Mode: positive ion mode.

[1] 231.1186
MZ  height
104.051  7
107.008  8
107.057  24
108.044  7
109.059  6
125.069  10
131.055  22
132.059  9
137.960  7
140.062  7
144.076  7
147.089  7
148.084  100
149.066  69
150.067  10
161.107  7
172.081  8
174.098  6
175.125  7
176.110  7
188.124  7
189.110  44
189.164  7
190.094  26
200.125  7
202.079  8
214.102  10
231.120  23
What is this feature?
No confident formula. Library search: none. Eluted at 16.2 min.

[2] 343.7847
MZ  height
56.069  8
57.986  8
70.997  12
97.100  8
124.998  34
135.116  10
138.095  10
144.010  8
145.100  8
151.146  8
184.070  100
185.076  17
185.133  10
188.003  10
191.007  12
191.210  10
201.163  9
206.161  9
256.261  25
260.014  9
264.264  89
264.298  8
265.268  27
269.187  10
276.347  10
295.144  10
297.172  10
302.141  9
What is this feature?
By mass alone: 135.116 C10H15+, 97.100 C7H13+. No confident formula. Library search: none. Eluted at 10.8 min.

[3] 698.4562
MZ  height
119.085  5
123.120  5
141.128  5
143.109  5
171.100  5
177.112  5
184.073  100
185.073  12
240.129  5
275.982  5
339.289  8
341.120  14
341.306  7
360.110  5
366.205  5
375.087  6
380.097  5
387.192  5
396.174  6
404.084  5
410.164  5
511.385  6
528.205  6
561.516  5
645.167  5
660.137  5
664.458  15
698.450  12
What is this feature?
By mass alone: 141.128 C9H17O+, 119.085 C9H11+. No confident formula. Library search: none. Eluted at 7.3 min.

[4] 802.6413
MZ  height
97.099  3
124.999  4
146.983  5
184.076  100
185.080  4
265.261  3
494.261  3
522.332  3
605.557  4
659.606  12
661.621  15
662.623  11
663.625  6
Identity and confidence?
Best ion formula, uncertain: C44H89N3O7P+. (p = 0.59). Eluted at 11.6 min.
Peak formulas, by exact mass: m/z 661.621 C42H81N2O3+

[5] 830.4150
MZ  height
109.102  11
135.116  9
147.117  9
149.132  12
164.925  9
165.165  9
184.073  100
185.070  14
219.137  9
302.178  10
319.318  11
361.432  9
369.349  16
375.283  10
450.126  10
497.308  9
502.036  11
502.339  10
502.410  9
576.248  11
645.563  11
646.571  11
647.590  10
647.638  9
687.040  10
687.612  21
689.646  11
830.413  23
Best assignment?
By mass alone: 147.117 C11H15+, 135.116 C10H15+, 109.102 C8H13+. No confident formula. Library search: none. Eluted at 9.4 min.

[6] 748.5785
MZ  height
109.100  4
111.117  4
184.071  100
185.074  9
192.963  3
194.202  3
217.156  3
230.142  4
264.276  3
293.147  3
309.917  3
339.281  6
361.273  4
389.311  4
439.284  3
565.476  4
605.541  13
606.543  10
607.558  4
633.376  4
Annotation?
Best ion formula, uncertain: C41H83NO8P+. (p = 0.67). Eluted at 10.0 min.
Peak formulas, by exact mass: m/z 109.100 C8H13+ | m/z 361.273 C23H37O3+ | m/z 606.543 C38H72NO4+

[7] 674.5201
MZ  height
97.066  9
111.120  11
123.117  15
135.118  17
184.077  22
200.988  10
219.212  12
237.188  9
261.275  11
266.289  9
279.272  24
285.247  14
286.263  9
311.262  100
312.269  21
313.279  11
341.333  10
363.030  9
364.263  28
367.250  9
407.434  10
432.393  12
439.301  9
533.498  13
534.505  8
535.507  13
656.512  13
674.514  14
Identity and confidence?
Losses from the precursor: H2O to 656.512, C2H8NO4P to 533.498. By mass alone: 123.117 C9H15+. No confident formula. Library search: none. Eluted at 12.2 min.

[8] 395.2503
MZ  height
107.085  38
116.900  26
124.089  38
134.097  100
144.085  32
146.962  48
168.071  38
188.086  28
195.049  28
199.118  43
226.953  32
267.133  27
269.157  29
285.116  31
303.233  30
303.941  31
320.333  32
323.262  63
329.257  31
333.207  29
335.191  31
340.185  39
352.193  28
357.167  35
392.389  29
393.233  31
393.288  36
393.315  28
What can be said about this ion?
By mass alone: 134.097 C9H12N+. No confident formula. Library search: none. Eluted at 13.2 min.

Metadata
Sample origin: Homo sapiens
Instrument: maXis
Material: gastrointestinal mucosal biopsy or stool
Method: organic extract, maXis
Project: Human dataset
MassIVE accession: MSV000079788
